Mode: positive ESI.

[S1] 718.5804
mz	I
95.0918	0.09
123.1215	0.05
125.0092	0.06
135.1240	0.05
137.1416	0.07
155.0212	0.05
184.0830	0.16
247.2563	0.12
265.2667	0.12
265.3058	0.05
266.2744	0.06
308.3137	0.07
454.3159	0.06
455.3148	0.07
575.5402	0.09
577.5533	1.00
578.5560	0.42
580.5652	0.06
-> The ion is C40H80NO9+. A better scan would help confirm this. RT = 773 s.
Annotated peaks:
  455.3148: C22H47O9+
  575.5402: C38H71O3+ loss of C2H9NO6
  577.5533: C38H73O3+ loss of C2H7NO6
  580.5652: C37H74NO3+ loss of C3H6O6

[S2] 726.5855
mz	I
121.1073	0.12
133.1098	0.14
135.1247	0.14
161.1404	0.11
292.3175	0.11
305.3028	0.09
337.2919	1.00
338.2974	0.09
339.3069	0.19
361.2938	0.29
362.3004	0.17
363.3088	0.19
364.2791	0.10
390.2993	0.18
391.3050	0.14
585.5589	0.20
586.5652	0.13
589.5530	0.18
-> Unknown. RT = 769 s

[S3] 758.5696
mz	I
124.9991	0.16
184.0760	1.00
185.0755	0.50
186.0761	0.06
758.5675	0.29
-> A weak lead: PC 34:2, C42H80NO8P, [M+H]+. RT = 733 s.
Annotated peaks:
  124.9991: C2H6O4P+
  758.5675: C42H81NO8P+ precursor

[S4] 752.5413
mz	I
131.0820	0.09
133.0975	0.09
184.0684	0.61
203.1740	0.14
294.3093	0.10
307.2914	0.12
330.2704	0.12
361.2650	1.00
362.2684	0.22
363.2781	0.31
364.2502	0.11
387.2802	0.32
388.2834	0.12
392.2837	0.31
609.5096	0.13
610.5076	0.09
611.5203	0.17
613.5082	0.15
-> Losses from the precursor: C2H8NO4P to 611.5203. RT = 745 s

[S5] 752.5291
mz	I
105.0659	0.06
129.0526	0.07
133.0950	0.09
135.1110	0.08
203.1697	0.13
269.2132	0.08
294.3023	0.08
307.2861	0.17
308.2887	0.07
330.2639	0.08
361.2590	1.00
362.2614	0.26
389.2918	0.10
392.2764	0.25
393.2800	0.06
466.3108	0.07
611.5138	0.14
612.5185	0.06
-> Losses from the precursor: C2H8NO4P to 611.5138. By mass alone: 135.1110 C5H15N2O2+, 133.0950 C5H13N2O2+. RT = 974 s

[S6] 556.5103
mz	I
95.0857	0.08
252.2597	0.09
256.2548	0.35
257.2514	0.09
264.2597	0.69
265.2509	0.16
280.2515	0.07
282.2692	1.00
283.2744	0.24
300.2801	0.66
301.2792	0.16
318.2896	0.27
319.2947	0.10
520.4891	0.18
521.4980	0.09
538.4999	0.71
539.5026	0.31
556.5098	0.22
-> Losses from the precursor: H2O to 538.4999, 2 H2O to 520.4891. By mass alone: 95.0857 C7H11+. RT = 743 s

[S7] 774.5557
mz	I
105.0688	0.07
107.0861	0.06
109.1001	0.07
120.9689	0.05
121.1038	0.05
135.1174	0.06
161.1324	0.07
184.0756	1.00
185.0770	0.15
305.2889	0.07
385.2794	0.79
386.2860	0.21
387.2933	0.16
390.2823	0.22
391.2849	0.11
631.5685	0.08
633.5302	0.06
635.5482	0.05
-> By mass alone: 161.1324 C12H17+, 135.1174 C10H15+, 107.0861 C8H11+. RT = 748 s

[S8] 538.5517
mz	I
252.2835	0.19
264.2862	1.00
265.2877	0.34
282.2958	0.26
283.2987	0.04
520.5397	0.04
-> Best ion formula, uncertain: C35H72NO2+. A better scan would help confirm this. Some main peaks are unassigned, so the spectrum may be mixed. RT = 768 s

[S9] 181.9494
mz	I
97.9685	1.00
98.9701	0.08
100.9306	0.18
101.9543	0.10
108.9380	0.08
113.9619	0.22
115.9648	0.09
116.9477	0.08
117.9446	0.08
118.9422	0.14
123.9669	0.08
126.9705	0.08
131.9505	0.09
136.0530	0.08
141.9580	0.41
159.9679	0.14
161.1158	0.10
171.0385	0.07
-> Reads as inorganic or metal-containing ion. RT = 1008 s

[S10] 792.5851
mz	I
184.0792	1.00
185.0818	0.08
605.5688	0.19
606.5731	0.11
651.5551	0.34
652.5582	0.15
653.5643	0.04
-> Best ion formula, uncertain: C46H83NO7P+. Some main peaks are unassigned, so the spectrum may be mixed. RT = 762 s

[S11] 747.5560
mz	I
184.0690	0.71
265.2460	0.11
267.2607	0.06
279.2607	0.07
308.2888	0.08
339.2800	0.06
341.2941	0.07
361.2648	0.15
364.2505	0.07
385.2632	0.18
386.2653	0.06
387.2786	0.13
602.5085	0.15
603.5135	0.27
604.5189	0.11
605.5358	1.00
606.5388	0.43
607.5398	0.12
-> Best ion formula, uncertain: C40H80N2O8P+. RT = 745 s.
Annotated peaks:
  602.5085: C38H68NO4+ loss of C2H12NO4P

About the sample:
Organism or sample type: Homo sapiens
Acquired on: maXis
Material: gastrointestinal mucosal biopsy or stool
Method: organic extract, maXis
Title: Human dataset
